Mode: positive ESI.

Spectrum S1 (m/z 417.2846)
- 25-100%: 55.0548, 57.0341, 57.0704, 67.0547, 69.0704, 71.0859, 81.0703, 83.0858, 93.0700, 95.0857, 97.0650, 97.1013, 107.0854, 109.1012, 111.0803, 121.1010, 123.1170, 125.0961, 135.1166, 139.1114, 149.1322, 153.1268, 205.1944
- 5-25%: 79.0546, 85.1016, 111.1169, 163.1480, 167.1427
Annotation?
By mass alone: 163.1480 C12H19+, 149.1322 C11H17+, 135.1166 C10H15+, 125.0961 C8H13O+, 123.1170 C9H15+, 111.1169 C8H15+, 111.0803 C7H11O+, 109.1012 C8H13+, 107.0854 C8H11+, 97.1013 C7H13+, 97.0650 C6H9O+, 95.0857 C7H11+, 93.0700 C7H9+, 85.1016 C6H13+, 83.0858 C6H11+, 81.0703 C6H9+, 79.0546 C6H7+, 71.0859 C5H11+, 69.0704 C5H9+, 67.0547 C5H7+, 57.0704 C4H9+, 55.0548 C4H7+. No formula scored well. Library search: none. RT = 4.5 min

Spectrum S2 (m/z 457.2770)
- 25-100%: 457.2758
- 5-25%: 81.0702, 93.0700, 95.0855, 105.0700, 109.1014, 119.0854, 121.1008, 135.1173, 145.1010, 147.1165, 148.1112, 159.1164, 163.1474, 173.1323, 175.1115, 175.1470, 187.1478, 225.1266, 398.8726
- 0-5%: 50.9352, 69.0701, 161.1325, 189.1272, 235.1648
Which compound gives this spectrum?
By mass alone: 173.1323 C13H17+, 161.1325 C12H17+, 147.1165 C11H15+, 145.1010 C11H13+, 135.1173 C10H15+, 119.0854 C9H11+, 109.1014 C8H13+, 105.0700 C8H9+, 95.0855 C7H11+, 93.0700 C7H9+, 81.0702 C6H9+, 69.0701 C5H9+. No formula scored well. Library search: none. RT = 4.5 min

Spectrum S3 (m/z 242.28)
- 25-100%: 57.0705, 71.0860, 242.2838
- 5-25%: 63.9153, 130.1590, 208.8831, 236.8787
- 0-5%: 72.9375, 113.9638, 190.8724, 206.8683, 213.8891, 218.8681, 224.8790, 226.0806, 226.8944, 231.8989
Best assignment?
No formula scored well. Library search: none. RT = 4.5 min

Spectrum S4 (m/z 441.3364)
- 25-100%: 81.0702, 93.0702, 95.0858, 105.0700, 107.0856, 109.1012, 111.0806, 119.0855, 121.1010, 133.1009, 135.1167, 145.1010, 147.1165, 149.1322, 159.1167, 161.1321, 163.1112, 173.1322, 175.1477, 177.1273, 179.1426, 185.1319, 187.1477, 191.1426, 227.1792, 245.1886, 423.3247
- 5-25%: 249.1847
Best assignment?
By mass alone: 173.1322 C13H17+, 159.1167 C12H15+, 149.1322 C11H17+, 147.1165 C11H15+, 145.1010 C11H13+, 135.1167 C10H15+, 133.1009 C10H13+, 119.0855 C9H11+, 111.0806 C7H11O+, 109.1012 C8H13+, 107.0856 C8H11+, 105.0700 C8H9+, 95.0858 C7H11+, 93.0702 C7H9+, 81.0702 C6H9+. No formula scored well. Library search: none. RT = 4.3 min

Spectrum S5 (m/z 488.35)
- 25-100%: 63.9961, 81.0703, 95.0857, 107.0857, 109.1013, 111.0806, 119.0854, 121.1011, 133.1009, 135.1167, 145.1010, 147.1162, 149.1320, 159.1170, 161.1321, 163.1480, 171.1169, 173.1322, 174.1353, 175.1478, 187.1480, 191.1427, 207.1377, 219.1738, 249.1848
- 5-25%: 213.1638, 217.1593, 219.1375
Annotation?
By mass alone: 173.1322 C13H17+, 171.1169 C13H15+, 163.1480 C12H19+, 159.1170 C12H15+, 145.1010 C11H13+, 135.1167 C10H15+, 133.1009 C10H13+, 119.0854 C9H11+, 111.0806 C7H11O+, 109.1013 C8H13+, 107.0857 C8H11+, 95.0857 C7H11+, 81.0703 C6H9+. No formula scored well. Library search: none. RT = 4.4 min

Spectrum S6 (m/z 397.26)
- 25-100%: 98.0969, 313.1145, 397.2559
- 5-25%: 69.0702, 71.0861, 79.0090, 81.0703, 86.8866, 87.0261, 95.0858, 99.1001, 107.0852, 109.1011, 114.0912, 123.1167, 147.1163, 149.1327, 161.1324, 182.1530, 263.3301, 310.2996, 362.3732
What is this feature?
By mass alone: 161.1324 C12H17+, 149.1327 C11H17+, 123.1167 C9H15+, 114.0912 C6H12NO+, 109.1011 C8H13+, 107.0852 C8H11+, 98.0969 C6H12N+, 95.0858 C7H11+, 81.0703 C6H9+, 71.0861 C5H11+, 69.0702 C5H9+. No formula scored well. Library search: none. RT = 4.4 min

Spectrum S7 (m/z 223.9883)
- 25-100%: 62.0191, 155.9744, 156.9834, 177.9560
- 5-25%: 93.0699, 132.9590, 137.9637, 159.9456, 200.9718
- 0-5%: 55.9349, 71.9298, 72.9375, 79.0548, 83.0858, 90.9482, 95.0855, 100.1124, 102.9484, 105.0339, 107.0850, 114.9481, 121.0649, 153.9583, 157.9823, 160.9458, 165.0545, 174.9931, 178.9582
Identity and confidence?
Reads as inorganic or metal-containing ion. RT = 4.5 min

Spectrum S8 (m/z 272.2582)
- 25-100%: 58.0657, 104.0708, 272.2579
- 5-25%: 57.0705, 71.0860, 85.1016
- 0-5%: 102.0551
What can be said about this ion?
By mass alone: 104.0708 C4H10NO2+, 85.1016 C6H13+, 71.0860 C5H11+, 58.0657 C3H8N+. No formula scored well. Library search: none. RT = 4.5 min

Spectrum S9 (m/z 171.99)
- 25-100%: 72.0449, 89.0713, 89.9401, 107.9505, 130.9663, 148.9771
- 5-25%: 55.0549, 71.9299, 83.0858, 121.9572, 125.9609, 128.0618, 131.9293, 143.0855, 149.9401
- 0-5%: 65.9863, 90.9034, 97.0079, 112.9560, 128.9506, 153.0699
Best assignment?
Reads as inorganic or metal-containing ion. RT = 4.3 min

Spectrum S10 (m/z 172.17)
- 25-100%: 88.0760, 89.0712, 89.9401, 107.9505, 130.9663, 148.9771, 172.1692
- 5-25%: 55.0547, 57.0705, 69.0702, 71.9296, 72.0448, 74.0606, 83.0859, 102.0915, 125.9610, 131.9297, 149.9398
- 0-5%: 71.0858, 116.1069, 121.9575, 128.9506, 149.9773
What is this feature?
By mass alone: 102.0915 C5H12NO+, 88.0760 C4H10NO+, 83.0859 C6H11+, 74.0606 C3H8NO+, 72.0448 C3H6NO+, 69.0702 C5H9+, 57.0705 C4H9+, 55.0547 C4H7+. No formula scored well. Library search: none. RT = 4.4 min

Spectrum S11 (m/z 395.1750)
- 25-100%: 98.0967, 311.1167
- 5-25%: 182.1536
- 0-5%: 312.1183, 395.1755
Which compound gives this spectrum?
By mass alone: 98.0967 C6H12N+. No formula scored well. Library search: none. RT = 4.4 min

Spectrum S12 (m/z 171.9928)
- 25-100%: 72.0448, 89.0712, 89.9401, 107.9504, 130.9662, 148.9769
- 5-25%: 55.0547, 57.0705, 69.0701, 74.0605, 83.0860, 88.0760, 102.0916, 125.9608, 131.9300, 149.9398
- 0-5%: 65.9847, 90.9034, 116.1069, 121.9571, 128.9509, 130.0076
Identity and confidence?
Reads as inorganic or metal-containing ion. RT = 4.4 min

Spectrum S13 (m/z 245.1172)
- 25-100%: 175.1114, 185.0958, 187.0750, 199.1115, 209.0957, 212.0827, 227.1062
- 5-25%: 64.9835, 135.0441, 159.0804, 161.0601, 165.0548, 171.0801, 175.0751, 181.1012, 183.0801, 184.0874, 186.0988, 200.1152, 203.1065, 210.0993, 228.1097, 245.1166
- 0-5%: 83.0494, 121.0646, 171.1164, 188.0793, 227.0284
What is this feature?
No formula scored well. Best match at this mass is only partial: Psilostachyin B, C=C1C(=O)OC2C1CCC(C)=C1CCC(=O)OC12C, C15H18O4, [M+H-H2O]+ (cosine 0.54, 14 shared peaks). RT = 4.4 min

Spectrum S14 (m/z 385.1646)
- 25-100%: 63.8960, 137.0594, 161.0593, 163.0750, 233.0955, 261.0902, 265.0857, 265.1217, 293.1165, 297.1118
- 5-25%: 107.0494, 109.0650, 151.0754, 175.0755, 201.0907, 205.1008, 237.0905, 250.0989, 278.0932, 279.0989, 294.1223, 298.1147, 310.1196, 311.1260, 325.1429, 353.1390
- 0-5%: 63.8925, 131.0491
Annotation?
By mass alone: 109.0650 C7H9O+, 107.0494 C7H7O+. No formula scored well. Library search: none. RT = 4.4 min

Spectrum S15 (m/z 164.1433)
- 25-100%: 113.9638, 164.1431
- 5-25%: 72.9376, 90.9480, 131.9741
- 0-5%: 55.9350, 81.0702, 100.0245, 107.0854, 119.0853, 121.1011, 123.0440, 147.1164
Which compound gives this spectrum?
Reads as inorganic or metal-containing ion. RT = 4.4 min

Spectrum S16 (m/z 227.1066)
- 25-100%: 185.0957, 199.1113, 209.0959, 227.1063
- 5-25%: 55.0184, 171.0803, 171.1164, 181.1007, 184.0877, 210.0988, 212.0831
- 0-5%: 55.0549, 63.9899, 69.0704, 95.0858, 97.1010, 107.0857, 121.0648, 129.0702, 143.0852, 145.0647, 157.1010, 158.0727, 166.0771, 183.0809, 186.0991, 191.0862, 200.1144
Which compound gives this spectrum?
By mass alone: 171.0803 C12H11O+, 95.0858 C7H11+, 55.0184 C3H3O+. No formula scored well. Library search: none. RT = 4.4 min

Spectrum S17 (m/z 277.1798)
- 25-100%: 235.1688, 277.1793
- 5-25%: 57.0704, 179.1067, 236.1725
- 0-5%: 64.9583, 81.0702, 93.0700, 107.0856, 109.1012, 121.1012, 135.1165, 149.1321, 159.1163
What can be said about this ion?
By mass alone: 57.0704 C4H9+. No formula scored well. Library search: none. RT = 4.4 min

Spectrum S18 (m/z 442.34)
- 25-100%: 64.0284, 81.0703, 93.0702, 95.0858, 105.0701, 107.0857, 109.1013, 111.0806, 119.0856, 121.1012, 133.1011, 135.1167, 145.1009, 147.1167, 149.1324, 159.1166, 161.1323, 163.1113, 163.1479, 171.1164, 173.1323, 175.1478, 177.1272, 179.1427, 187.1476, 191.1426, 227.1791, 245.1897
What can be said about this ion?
The ion is C29H45O3+. The selected precursor is its M+1 isotope peak. RT = 4.3 min

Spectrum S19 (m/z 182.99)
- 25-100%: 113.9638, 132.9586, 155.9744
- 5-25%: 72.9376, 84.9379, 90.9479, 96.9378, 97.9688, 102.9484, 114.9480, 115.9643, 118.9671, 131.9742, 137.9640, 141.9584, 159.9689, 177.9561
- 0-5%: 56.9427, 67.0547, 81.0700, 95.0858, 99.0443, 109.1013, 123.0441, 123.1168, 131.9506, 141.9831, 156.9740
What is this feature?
Reads as inorganic or metal-containing ion. RT = 4.4 min

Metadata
Sample origin: Euphorbiaceae
MS platform: Q-Exactive Plus
Preparation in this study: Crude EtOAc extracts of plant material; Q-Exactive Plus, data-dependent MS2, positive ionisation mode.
Extract: ethyl acetate
Setting: New Caledonia
Method: Q-Exactive Plus, ddMS2, positive mode
Material: plant crude extract
Study: New Caledonian Euphorbiaceae part1
Keywords: euphorbiaceae, new-caledonia
